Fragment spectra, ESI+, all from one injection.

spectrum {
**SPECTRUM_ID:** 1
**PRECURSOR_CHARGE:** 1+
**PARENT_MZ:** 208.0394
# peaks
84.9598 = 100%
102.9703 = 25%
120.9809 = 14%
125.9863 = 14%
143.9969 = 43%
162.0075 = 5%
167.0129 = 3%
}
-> Reads as calcium adduct ion (CaC7H10N3O2+). Eluted at 450 s.

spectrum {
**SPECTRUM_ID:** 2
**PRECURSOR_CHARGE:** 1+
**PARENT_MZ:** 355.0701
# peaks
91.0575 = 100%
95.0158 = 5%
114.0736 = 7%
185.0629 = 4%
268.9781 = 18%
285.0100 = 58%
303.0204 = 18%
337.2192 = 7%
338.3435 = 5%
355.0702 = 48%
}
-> Reads as siloxane background ion. Eluted at 576 s.

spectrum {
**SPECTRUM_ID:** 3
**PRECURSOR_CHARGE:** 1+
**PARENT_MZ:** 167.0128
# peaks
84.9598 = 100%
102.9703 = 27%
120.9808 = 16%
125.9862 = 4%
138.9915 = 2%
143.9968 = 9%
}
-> Reads as inorganic or metal-containing ion. Eluted at 507 s.

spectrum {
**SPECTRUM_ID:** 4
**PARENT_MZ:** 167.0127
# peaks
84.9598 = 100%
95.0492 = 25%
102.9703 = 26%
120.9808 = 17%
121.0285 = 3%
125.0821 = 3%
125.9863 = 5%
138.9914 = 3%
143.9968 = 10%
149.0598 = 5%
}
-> Reads as inorganic or metal-containing ion. Eluted at 589 s.

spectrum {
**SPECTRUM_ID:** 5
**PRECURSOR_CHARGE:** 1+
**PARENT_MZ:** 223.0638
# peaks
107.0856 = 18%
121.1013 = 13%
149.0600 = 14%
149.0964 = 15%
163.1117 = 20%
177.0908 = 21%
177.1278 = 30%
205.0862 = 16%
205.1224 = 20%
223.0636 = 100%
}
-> Best ion formula, uncertain: C9H19S3+. A better scan would help confirm this. Eluted at 487 s.

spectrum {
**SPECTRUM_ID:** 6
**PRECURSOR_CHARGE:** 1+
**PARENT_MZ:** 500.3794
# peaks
77.8726 = 4%
87.0441 = 47% = C4H7O2+
89.0600 = 23% = C4H9O2+ (piece *COC(C)CO)
99.0809 = 5% = C6H11O+
115.0755 = 15% = C6H11O2+
117.0910 = 100% = C6H13O2+
147.1017 = 9% = C7H15O3+ (piece *COC(C)COC(C)CO)
147.9981 = 5%
175.1332 = 36% = C9H19O3+
233.1756 = 13% = C12H25O4+
}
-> Likely PPG (8), CC(O)COC(C)COC(C)COC(C)COC(C)COC(C)COC(C)COC(C)CO (C24H50O9, [M+NH4]+). Class: Organooxygen compounds. Eluted at 470 s.
Chance of each structure for C24H50O9 [M+NH4]+: PPG (8), CC(O)COC(C)COC(C)COC(C)COC(C)COC(C)COC(C)COC(C)CO (72%); OCCCOCCCOCCCOCCCOCCCOCCCOCCCOCCCO (5%); CC(O)COC(C)COC(C)COC(C)COCC(C)OCC(C)OCC(C)OCC(C)O (4%); not listed (19%)

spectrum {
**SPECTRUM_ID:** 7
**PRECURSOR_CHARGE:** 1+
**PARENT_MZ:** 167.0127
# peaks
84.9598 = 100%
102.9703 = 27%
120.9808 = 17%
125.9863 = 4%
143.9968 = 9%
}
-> Reads as inorganic or metal-containing ion. Eluted at 480 s.

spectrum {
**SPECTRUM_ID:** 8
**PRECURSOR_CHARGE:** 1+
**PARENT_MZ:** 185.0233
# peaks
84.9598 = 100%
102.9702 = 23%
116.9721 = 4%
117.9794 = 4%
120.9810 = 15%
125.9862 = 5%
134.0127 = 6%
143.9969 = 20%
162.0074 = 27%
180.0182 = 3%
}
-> Reads as calcium adduct ion (CaC5H9N2O3+). Eluted at 524 s.

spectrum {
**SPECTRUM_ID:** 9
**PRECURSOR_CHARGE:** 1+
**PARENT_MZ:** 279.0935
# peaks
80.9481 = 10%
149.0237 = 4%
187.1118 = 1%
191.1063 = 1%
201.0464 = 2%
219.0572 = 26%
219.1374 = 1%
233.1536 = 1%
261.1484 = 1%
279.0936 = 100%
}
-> Composition C18H16OP+; not identified further. Eluted at 380 s.

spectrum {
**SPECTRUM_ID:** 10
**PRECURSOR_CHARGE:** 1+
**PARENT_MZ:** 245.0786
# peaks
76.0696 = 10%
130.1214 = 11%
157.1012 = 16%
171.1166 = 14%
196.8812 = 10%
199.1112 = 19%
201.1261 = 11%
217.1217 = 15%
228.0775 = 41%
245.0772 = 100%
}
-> Composition C12H14NaO4+; not identified further. A better scan would help confirm this. Eluted at 538 s.

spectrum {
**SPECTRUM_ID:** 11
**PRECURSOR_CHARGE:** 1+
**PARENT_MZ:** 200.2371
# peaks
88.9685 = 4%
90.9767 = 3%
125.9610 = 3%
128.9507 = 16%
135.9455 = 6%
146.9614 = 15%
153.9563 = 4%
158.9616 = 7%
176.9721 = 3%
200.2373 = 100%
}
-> Best ion formula, uncertain: C13H30N+. The call may need more than this one scan. Eluted at 544 s.

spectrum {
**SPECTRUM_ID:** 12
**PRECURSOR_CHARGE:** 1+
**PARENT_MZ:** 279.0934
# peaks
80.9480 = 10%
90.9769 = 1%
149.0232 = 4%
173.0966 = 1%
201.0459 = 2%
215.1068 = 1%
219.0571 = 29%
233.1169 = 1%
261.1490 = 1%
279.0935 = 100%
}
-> Best ion formula, uncertain: C18H16OP+. Eluted at 460 s.

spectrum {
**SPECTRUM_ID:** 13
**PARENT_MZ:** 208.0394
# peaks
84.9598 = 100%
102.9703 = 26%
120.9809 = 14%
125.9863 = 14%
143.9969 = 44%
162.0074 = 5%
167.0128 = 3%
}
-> Reads as calcium adduct ion (CaC7H10N3O2+). Eluted at 503 s.

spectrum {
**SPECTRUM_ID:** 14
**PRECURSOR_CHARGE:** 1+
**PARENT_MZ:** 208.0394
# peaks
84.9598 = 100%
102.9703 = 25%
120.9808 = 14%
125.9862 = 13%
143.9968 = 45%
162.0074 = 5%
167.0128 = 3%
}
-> Reads as calcium adduct ion (CaC7H10N3O2+). Eluted at 391 s.

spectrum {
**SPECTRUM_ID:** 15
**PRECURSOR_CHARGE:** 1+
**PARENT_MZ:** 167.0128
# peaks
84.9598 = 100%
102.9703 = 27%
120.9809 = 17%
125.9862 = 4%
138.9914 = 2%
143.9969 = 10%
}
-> Reads as inorganic or metal-containing ion. Eluted at 566 s.

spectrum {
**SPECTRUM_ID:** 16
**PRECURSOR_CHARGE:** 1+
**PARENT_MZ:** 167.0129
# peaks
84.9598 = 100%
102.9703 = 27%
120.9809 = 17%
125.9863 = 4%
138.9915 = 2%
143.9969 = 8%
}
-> Reads as inorganic or metal-containing ion. Eluted at 426 s.

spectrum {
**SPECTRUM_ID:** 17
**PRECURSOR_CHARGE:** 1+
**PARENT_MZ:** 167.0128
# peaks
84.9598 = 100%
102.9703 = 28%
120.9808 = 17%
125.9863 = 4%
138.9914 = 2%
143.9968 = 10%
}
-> Reads as inorganic or metal-containing ion. Eluted at 545 s.

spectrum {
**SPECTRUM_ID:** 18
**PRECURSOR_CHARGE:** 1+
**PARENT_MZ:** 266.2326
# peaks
97.1013 = 7% = C7H13+
101.0962 = 5% = C6H13O+
115.1117 = 95% = C7H15O+ (piece *C(C)COCCCC)
116.9708 = 5%
117.0910 = 50% = C6H13O2+ (piece *CC(C)OCC(C)O)
137.1761 = 5%
170.0567 = 6%
173.1539 = 100% = C10H21O2+ (piece *C(C)COC(C)COCCCC)
249.2063 = 53% = C13H29O4+ (loss of NH3)
}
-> Likely Tri(propylene glycol) butyl ether, CCCCOCC(C)OCC(C)OCC(C)O (C13H28O4, [M+NH4]+). Class: Organooxygen compounds. Eluted at 479 s.
Chance of each structure for C13H28O4 [M+NH4]+: Tri(propylene glycol) butyl ether, CCCCOCC(C)OCC(C)OCC(C)O (71%); 3-[3-(3-butoxypropoxy)propoxy]propan-1-ol, CCCCOCCCOCCCOCCCO (8%); not listed (21%)

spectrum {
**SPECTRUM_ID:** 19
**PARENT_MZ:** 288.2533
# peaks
83.0857 = 1%
86.0603 = 3% = C4H8NO+
102.0550 = 19% = C4H8NO2+
116.0707 = 59% = C5H10NO2+
118.1225 = 2%
210.2215 = 2%
270.2421 = 5% = C16H32NO2+ (loss of H2O)
288.2536 = 100% = C16H34NO3+ (precursor)
}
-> [M+H]+ of C16H33NO3; a weak lead is 2-(dodecylamino)-3-hydroxybutanoic acid, CCCCCCCCCCCCNC(C(=O)O)C(C)O or something close to it. Eluted at 539 s.
Chance of each structure for C16H33NO3 [M+H]+: 2-(dodecylamino)-3-hydroxybutanoic acid, CCCCCCCCCCCCNC(C(=O)O)C(C)O (59%); not listed (41%)

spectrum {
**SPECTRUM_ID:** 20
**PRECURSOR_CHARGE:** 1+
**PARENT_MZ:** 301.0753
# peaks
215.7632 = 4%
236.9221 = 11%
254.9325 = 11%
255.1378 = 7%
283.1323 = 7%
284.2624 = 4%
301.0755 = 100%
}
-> Best ion formula, uncertain: C14H13N4O2S+. Eluted at 508 s.

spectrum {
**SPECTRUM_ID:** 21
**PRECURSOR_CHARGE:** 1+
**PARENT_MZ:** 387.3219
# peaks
97.0761 = 4% = C5H9N2+
115.0867 = 100% = C5H11N2O+
116.0707 = 10% = C5H10NO2+
133.0974 = 3%
141.0666 = 2%
157.0977 = 3%
333.2914 = 5% = C21H37N2O+ (loss of 3 H2O)
351.3002 = 9% = C21H39N2O2+ (loss of 2 H2O)
369.3119 = 12% = C21H41N2O3+ (loss of H2O)
387.3218 = 6% = C21H43N2O4+ (precursor)
}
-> [M+H]+ of C21H42N2O4; a weak lead is 3-hydroxyhexadecanoyl ornithine, CCCCCCCCCCCCCC(O)CC(=O)NC(CCCN)C(=O)O or something close to it. Class: Carboxylic acids and derivatives. Eluted at 567 s.
Chance of each structure for C21H42N2O4 [M+H]+: 3-hydroxyhexadecanoyl ornithine, CCCCCCCCCCCCCC(O)CC(=O)NC(CCCN)C(=O)O (55%); not listed (45%)

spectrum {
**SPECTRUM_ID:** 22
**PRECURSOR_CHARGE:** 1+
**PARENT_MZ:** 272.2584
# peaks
86.0601 = 6% = C4H8NO+
100.0757 = 15% = C5H10NO+
254.2479 = 100% = C16H32NO+ (loss of H2O)
272.2585 = 32% = C16H34NO2+ (precursor)
}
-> Ion C16H34NO2+, likely [M+H]+ of C16H33NO2; structure open. Eluted at 543 s.
Chance of each structure for C16H33NO2 [M+H]+: CCCCCCCCCCCCN1CCOC(O)C1 (in silico) (11%); not listed (89%)

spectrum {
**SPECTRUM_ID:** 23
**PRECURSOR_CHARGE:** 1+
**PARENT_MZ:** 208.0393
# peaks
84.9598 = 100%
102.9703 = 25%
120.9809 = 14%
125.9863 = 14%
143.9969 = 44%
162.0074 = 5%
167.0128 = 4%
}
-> Reads as calcium adduct ion (CaC7H10N3O2+). Eluted at 541 s.

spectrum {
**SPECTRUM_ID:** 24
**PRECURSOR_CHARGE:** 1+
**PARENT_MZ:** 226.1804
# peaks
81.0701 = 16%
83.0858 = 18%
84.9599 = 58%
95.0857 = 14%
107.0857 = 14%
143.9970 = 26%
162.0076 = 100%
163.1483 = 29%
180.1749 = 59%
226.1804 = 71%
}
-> Best ion formula, uncertain: C13H24NO2+. Eluted at 441 s.

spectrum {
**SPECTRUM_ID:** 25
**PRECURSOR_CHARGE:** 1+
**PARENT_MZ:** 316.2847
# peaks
87.0442 = 66% = C4H7O2+
88.0757 = 9% = C4H10NO+
102.0912 = 5% = C5H12NO+
114.8779 = 1%
167.1386 = 1%
230.2481 = 4% = C14H32NO+ (loss of C4H6O2)
256.2636 = 59% = C16H34NO+ (loss of C2H4O2)
274.2753 = 3% = C16H36NO2+ (loss of C2H2O)
316.2848 = 100% = C18H38NO3+ (precursor)
}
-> [M+H]+ of C18H37NO3; a weak lead is 2-[dodecyl(2-hydroxyethyl)amino]ethyl acetate, CCCCCCCCCCCCN(CCO)CCOC(C)=O or something close to it. Eluted at 560 s.
Chance of each structure for C18H37NO3 [M+H]+: 2-[dodecyl(2-hydroxyethyl)amino]ethyl acetate, CCCCCCCCCCCCN(CCO)CCOC(C)=O (59%); not listed (41%)

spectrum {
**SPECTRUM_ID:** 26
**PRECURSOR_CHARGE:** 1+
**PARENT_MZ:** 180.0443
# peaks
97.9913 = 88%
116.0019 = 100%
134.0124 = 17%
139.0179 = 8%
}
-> Reads as calcium adduct ion (CaC6H10N3O+). Eluted at 527 s.

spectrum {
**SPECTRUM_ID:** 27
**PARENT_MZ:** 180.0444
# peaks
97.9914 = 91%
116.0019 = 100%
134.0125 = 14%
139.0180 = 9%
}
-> Reads as calcium adduct ion (CaC6H10N3O+). Eluted at 504 s.

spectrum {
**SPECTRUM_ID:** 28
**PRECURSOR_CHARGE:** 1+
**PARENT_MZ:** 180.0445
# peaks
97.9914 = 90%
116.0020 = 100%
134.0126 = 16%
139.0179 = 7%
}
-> Reads as calcium adduct ion (CaC6H10N3O+). Eluted at 417 s.

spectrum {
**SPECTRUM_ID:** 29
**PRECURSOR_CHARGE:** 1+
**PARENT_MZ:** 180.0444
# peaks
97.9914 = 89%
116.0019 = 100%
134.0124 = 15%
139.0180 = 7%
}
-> Reads as calcium adduct ion (CaC6H10N3O+). Eluted at 464 s.

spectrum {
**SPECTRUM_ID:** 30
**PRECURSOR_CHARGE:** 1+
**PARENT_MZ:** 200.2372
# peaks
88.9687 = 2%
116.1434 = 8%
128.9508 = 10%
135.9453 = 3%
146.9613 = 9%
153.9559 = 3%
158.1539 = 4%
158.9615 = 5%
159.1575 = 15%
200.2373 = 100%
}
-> Best ion formula, uncertain: C13H30N+. The call may need more than this one scan. Eluted at 464 s.

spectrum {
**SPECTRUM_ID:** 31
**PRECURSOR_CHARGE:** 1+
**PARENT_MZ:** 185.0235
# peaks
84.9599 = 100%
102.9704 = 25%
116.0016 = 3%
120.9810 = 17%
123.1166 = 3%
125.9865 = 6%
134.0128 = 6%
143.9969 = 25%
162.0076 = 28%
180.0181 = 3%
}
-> Reads as calcium adduct ion (CaC5H9N2O3+). Eluted at 432 s.

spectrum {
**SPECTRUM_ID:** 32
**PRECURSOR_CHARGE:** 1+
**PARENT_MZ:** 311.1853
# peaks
111.0439 = 5% = C6H7O2+
153.0546 = 8% = C8H9O3+
181.0490 = 4%
181.1222 = 3%
191.1069 = 5% = C12H15O2+
209.1173 = 100% = C12H17O3+
237.1122 = 75% = C13H17O4+ (loss of C4H10O)
255.1227 = 13% = C13H19O5+ (loss of C4H8)
293.1747 = 5% = C17H25O4+ (loss of H2O)
311.1852 = 4% = C17H27O5+ (precursor)
}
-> Ion C17H27O5+, likely [M+H]+ of C17H26O5; structure open. Eluted at 553 s.

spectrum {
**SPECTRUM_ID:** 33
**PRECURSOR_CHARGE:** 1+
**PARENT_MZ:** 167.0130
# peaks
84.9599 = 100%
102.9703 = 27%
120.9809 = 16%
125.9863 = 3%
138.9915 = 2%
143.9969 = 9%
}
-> Reads as inorganic or metal-containing ion. Eluted at 399 s.

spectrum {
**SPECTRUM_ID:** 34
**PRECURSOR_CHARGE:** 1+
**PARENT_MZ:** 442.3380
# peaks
87.0442 = 9% = C4H7O2+
89.0599 = 3%
99.0803 = 4%
101.0959 = 4% = C6H13O+
115.0755 = 11% = C6H11O2+
117.0911 = 100% = C6H13O2+
175.1333 = 40% = C9H19O3+
233.1750 = 9% = C12H25O4+
309.2298 = 4%
425.3122 = 9% = C21H45O8+ (loss of NH3)
}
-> Likely PPG (7), CC(O)COC(C)COC(C)COC(C)COC(C)COC(C)COC(C)CO (C21H44O8, [M+NH4]+). Class: Organooxygen compounds. Eluted at 421 s.
Chance of each structure for C21H44O8 [M+NH4]+: PPG (7), CC(O)COC(C)COC(C)COC(C)COC(C)COC(C)COC(C)CO (75%); CC(O)COCC(C)OCC(C)OCC(C)OCC(C)OCC(C)OCC(C)O (4%); not listed (21%)

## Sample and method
Instrument: Q Exactive
Run type: blank
Method: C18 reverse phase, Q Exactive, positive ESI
Title: Lab ETNP 2017 and 2018
Repository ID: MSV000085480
